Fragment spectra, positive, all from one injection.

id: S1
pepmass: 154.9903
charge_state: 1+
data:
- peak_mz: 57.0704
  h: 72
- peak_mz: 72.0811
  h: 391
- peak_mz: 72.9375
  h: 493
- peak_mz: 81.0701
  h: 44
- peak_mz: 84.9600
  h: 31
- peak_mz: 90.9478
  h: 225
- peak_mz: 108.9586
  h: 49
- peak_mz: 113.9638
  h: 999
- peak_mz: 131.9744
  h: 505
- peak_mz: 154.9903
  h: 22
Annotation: Reads as iron adduct ion (FeC4H7N2O+). It comes off at 2.5 min.

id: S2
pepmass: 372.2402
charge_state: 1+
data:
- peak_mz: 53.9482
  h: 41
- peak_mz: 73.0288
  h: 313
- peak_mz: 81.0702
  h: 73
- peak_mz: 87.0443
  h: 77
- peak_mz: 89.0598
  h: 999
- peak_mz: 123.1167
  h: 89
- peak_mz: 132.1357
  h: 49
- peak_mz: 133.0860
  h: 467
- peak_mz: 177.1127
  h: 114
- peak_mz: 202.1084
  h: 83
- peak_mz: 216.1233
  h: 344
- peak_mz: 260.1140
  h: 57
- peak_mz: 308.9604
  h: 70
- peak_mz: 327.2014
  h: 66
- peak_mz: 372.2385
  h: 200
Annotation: Fragments with one fitting formula: 133.0860 C6H13O3+, 123.1167 C9H15+, 89.0598 C4H9O2+, 87.0443 C4H7O2+, 81.0702 C6H9+, 73.0288 C3H5O2+. Commonly read as 133.0860 (polyethylene glycol unit), 89.0598 (polyethylene glycol unit), though other structures fit. Formula: undetermined. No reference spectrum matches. It comes off at 2.3 min.

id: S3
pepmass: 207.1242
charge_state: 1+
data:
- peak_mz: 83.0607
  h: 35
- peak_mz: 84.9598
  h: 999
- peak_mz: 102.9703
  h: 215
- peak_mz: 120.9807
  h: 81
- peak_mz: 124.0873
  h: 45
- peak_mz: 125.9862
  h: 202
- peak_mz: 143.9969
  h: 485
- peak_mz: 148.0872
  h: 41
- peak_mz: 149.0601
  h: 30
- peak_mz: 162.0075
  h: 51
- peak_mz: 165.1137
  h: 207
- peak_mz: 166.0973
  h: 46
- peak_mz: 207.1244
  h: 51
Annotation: Ion formula probably C10H15N4O+. This spectrum alone may not be enough to confirm it. Some main peaks are unassigned, so the spectrum may be mixed. It comes off at 2.4 min.

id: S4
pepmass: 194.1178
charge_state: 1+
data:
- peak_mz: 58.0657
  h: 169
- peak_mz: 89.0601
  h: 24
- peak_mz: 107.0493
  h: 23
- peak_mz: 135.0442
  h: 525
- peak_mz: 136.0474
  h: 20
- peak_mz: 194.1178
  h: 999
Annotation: Ion C11H16NO2+, likely [M]+ of C11H16NO2; structure open. It comes off at 2.5 min.
Structure candidates for C11H16NO2 [M]+, most likely first: (4-carboxyphenyl)methyl-trimethylazanium, C[N+](C)(C)Cc1ccc(C(=O)O)cc1 (0.57); (3-carboxyphenyl)methyl-trimethylazanium, C[N+](C)(C)Cc1cccc(C(=O)O)c1 (0.06); something else (0.37)
Peaks: m/z 58.0657 C3H8N+; m/z 107.0493 C7H7O+; m/z 135.0442 C8H7O2+; m/z 194.1178 precursor

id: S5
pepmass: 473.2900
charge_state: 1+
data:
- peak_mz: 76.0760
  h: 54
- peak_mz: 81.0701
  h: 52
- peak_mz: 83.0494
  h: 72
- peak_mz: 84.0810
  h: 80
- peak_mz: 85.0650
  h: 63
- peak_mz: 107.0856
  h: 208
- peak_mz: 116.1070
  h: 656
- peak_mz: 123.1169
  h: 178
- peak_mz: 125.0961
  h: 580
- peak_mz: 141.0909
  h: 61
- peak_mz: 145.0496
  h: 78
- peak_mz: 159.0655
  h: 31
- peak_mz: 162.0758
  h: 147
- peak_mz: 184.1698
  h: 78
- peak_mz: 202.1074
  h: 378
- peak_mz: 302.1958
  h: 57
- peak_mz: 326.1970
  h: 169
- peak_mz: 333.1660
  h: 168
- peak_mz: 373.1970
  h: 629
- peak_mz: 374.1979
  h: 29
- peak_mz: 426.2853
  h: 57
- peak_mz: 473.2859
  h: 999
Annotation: Fragments with one fitting formula: 145.0496 C6H9O4+, 141.0909 C8H13O2+, 125.0961 C8H13O+, 123.1169 C9H15+, 116.1070 C6H14NO+, 107.0856 C8H11+, 85.0650 C5H9O+, 84.0810 C5H10N+, 83.0494 C5H7O+, 81.0701 C6H9+, 76.0760 C3H10NO+. Formula: undetermined. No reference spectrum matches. It comes off at 2.4 min.

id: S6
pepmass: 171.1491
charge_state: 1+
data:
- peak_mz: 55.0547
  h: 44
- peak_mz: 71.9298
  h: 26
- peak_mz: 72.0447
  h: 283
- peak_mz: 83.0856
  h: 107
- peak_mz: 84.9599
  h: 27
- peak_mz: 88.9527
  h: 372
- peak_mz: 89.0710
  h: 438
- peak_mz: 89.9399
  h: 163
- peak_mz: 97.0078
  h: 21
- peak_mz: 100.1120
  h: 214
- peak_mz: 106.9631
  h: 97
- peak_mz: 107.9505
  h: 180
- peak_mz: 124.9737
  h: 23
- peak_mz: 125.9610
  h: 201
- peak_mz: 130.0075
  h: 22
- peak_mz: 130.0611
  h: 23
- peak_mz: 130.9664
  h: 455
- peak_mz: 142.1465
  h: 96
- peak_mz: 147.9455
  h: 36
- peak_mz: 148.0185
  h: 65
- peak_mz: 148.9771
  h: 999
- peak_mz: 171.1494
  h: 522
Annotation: Ion C9H19N2O+, likely [M+H]+ of C9H18N2O; structure open. Some main peaks are unassigned, so the spectrum may be mixed. It comes off at 2.3 min.

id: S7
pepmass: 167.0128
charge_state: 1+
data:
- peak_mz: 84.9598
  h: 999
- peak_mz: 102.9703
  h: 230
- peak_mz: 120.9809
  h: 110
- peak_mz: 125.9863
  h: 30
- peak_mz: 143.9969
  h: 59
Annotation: Reads as calcium adduct ion (CaC5H7N2O2+). It comes off at 2.4 min.

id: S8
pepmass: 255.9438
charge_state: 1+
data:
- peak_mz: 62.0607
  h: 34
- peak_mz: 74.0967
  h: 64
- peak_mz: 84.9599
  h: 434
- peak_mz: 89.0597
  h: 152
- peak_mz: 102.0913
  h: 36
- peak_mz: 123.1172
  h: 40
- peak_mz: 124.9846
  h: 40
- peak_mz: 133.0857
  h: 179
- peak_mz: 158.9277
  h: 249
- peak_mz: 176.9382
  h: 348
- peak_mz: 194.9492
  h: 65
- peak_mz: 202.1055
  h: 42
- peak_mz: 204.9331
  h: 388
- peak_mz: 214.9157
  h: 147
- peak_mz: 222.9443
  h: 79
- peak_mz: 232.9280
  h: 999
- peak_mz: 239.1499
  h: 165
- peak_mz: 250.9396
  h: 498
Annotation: Reads as inorganic or metal-containing ion. It comes off at 2.5 min.

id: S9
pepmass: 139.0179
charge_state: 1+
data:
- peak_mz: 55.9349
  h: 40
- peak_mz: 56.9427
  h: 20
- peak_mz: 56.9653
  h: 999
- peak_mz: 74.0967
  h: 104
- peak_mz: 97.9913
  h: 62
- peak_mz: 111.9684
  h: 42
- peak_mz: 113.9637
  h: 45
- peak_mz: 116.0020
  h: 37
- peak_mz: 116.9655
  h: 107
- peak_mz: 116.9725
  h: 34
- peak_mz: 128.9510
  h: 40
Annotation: Reads as inorganic or metal-containing ion. It comes off at 2.2 min.

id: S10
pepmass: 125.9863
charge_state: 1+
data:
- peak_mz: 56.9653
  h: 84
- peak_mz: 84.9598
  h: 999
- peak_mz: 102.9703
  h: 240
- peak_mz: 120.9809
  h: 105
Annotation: Reads as calcium adduct ion (CaC3H4NO2+). It comes off at 2.2 min.

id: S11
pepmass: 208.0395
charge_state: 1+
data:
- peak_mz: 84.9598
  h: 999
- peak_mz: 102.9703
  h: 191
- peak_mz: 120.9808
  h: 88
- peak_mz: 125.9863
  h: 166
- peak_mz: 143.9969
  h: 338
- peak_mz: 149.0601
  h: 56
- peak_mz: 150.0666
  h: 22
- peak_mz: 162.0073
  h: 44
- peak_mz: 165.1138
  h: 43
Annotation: Reads as calcium adduct ion (CaC7H10N3O2+). It comes off at 2.4 min.

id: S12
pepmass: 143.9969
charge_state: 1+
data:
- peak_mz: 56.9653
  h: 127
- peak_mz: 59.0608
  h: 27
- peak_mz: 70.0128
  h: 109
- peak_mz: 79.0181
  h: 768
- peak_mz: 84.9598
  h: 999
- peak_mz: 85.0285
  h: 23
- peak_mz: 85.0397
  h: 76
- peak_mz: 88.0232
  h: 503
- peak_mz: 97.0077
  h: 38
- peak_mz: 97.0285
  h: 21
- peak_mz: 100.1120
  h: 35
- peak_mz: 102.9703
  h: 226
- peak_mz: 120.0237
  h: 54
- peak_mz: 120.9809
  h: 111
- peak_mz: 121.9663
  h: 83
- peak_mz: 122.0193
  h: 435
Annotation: Fragments with one fitting formula: 79.0181 C5H3O+. Formula: undetermined. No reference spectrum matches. It comes off at 2.4 min.

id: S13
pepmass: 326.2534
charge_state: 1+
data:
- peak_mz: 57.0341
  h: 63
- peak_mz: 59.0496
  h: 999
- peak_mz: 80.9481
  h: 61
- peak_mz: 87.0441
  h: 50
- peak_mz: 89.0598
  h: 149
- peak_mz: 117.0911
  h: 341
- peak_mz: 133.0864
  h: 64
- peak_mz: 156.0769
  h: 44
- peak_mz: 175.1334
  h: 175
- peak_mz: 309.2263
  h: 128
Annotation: [M+NH4]+ of C15H32O6; best candidate, uncertain: PPG (5), CC(O)COC(C)COC(C)COC(C)COC(C)CO. Class: Organooxygen compounds. It comes off at 2.5 min.
Structure candidates for C15H32O6 [M+NH4]+, most likely first: PPG (5), CC(O)COC(C)COC(C)COC(C)COC(C)CO (0.70); OCCCOCCCOCCCOCCCOCCCO (0.09); CC(O)COCC(C)OC(C)COCC(C)OC(C)CO (0.03); something else (0.18)
Peaks: m/z 57.0341 C3H5O+; m/z 59.0496 C3H7O+; m/z 87.0441 C4H7O2+; m/z 89.0598 C4H9O2+; m/z 117.0911 C6H13O2+; m/z 133.0864 C6H13O3+; m/z 175.1334 C9H19O3+

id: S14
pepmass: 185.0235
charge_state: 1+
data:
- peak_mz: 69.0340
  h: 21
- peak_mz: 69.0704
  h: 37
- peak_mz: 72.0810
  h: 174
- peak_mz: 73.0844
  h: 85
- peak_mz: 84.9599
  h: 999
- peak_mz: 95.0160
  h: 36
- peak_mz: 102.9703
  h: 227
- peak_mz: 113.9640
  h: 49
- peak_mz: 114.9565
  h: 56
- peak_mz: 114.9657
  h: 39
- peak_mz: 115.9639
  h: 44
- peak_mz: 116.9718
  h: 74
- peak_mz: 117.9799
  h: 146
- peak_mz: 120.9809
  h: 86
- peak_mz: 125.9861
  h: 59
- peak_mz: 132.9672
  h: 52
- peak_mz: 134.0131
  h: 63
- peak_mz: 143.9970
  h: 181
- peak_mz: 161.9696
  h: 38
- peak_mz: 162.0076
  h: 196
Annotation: Reads as calcium adduct ion (CaC5H9N2O3+). It comes off at 2.5 min.

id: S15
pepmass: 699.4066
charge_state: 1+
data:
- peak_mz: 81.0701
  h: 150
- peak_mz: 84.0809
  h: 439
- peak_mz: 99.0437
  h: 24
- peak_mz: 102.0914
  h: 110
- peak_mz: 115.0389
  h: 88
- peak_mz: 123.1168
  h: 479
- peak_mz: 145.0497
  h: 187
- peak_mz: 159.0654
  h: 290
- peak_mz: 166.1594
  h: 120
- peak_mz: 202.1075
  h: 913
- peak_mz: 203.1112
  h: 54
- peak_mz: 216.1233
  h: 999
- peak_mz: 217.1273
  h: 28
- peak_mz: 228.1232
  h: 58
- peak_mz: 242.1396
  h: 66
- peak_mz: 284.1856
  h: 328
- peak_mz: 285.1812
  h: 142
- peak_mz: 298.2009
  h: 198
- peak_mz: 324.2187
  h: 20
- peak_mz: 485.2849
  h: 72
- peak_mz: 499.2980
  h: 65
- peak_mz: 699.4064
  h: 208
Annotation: Fragments with one fitting formula: 166.1594 C11H20N+, 159.0654 C7H11O4+, 145.0497 C6H9O4+, 123.1168 C9H15+, 115.0389 C5H7O3+, 102.0914 C5H12NO+, 84.0809 C5H10N+, 81.0701 C6H9+. Commonly read as 84.0809 (lysine or pipecolate immonium), though other structures fit. Formula candidates: C35H59N2O12+ 0.30. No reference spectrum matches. It comes off at 2.4 min.

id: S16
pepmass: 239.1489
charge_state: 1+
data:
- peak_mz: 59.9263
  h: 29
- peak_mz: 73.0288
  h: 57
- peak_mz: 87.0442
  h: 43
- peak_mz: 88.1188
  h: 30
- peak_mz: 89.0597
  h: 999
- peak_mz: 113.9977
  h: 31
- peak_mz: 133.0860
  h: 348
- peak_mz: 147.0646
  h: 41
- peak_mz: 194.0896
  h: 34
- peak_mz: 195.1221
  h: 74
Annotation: [M+H]+ of C10H22O6, probably pentaethylene glycol, OCCOCCOCCOCCOCCO. Class: Organooxygen compounds. It comes off at 2.2 min.
Structure candidates for C10H22O6 [M+H]+, most likely first: pentaethylene glycol, OCCOCCOCCOCCOCCO (0.89); something else (0.11)
Peaks: m/z 73.0288 C3H5O2+; m/z 87.0442 C4H7O2+; m/z 89.0597 C4H9O2+ (piece *CCOCCO); m/z 133.0860 C6H13O3+ (piece *CCOCCOCCO); m/z 195.1221 C8H19O5+

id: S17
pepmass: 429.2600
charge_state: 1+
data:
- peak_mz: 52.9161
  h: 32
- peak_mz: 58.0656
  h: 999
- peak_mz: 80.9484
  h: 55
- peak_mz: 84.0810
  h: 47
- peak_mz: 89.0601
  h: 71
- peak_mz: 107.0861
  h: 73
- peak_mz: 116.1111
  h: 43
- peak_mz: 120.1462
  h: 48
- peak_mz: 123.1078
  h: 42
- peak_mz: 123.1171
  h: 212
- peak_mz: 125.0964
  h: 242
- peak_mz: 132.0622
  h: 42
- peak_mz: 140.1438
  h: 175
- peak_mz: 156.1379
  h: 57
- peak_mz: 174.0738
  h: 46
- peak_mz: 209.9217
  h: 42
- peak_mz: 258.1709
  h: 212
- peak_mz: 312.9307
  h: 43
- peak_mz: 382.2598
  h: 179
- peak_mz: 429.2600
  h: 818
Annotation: Ion C21H37N2O7+, likely [M+H]+ of C21H36N2O7; structure open. It comes off at 2.6 min.
Peaks: m/z 58.0656 C3H8N+; m/z 84.0810 C5H10N+; m/z 89.0601 C4H9O2+; m/z 107.0861 C8H11+; m/z 123.1171 C9H15+; m/z 125.0964 C8H13O+; m/z 140.1438 C9H18N+; m/z 156.1379 C9H18NO+; m/z 258.1709 C13H24NO4+; m/z 429.2600 precursor

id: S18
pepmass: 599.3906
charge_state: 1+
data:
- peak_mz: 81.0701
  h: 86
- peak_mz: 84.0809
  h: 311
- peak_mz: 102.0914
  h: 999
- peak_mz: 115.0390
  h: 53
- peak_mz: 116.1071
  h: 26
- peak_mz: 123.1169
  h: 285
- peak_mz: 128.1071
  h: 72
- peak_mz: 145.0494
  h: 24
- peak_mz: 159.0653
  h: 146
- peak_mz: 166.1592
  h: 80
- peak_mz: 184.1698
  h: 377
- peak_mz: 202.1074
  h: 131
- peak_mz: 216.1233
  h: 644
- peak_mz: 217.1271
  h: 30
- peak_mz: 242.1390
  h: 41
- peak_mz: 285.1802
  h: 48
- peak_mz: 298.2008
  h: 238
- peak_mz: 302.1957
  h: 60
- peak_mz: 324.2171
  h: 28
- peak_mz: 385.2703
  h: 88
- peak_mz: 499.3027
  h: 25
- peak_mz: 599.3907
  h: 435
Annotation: Formula candidates: C31H55N2O9+ 0.73. Under C31H55N2O9+: peaks explained: 385.2703 C20H37N2O5+, 302.1957 C15H28NO5+, 298.2008 C16H28NO4+, 242.1390 C12H20NO4+, 216.1233 C10H18NO4+, 202.1074 C9H16NO4+, 184.1698 C11H22NO+, 166.1592 C11H20N+, 159.0653 C7H11O4+, 128.1071 C7H14NO+, 123.1169 C9H15+, 115.0390 C5H7O3+, 102.0914 C5H12NO+, 84.0809 C5H10N+, 81.0701 C6H9+. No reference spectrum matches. It comes off at 2.2 min.

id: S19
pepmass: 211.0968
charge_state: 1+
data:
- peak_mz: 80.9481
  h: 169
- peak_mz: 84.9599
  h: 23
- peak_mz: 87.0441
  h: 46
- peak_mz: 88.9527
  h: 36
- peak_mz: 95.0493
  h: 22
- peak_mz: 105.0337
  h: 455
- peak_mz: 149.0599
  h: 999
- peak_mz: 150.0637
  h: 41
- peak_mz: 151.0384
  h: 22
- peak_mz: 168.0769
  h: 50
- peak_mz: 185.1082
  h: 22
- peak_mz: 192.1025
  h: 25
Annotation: [M+H]+ of C11H14O4; a weak lead is 2-(2-Hydroxyethoxy)ethyl benzoate, O=C(OCCOCCO)c1ccccc1 or something close to it. It comes off at 2.5 min.
Structure candidates for C11H14O4 [M+H]+, most likely first: 2-(2-Hydroxyethoxy)ethyl benzoate, O=C(OCCOCCO)c1ccccc1 (0.48); something else (0.52)
Peaks: m/z 87.0441 C4H7O2+; m/z 105.0337 C7H5O+; m/z 149.0599 C9H9O2+

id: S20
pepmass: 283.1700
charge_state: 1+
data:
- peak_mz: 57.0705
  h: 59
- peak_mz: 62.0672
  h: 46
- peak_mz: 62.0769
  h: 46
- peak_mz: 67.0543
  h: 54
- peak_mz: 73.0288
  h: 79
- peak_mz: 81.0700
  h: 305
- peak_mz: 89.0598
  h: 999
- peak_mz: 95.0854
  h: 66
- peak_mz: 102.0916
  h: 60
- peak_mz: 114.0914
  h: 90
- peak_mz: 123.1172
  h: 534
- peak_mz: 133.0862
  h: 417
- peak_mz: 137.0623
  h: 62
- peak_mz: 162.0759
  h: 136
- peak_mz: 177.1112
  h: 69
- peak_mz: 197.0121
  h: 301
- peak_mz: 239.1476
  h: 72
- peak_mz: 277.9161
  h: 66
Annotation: Ion formula probably C19H23O2+. May be an in-source fragment. It comes off at 2.2 min.
Peaks: m/z 57.0705 C4H9+; m/z 67.0543 C5H7+; m/z 73.0288 C3H5O2+; m/z 81.0700 C6H9+; m/z 95.0854 C7H11+; m/z 123.1172 C9H15+

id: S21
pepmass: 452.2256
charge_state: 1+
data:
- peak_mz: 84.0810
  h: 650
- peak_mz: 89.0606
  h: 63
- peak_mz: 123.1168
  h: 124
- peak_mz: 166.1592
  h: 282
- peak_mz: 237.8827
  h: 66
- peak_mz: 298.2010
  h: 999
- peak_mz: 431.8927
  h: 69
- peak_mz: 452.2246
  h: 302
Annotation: [M+Na]+ of C21H35NO8; best candidate, uncertain: COC(=O)CCC(=O)OCCN1C(C)(C)CC(OC(=O)CCC(=O)OC)CC1(C)C. It comes off at 2.3 min.
Structure candidates for C21H35NO8 [M+Na]+, most likely first: COC(=O)CCC(=O)OCCN1C(C)(C)CC(OC(=O)CCC(=O)OC)CC1(C)C (0.51); something else (0.49)
Peaks: m/z 84.0810 C5H10N+; m/z 89.0606 C4H9O2+; m/z 123.1168 C9H15+; m/z 166.1592 C11H20N+; m/z 298.2010 C16H28NO4+; m/z 452.2246 precursor

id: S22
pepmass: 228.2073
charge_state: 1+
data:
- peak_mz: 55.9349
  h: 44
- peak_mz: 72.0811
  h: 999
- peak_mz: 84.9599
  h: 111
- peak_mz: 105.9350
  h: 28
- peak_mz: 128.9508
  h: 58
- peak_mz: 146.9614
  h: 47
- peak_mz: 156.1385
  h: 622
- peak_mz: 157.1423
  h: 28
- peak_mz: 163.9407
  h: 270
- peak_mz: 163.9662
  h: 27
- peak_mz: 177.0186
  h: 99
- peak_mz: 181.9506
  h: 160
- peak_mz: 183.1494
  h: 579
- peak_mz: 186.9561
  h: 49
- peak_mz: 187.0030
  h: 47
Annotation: Ion formula probably C12H26N3O+. It comes off at 2.5 min.
Peaks: m/z 72.0811 C4H10N+; m/z 156.1385 C9H18NO+; m/z 183.1494 C10H19N2O+

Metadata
Mass spectrometer: Q Exactive
Run type: blank
Method: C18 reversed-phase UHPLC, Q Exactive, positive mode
Title: EMP 500 Metabolomics
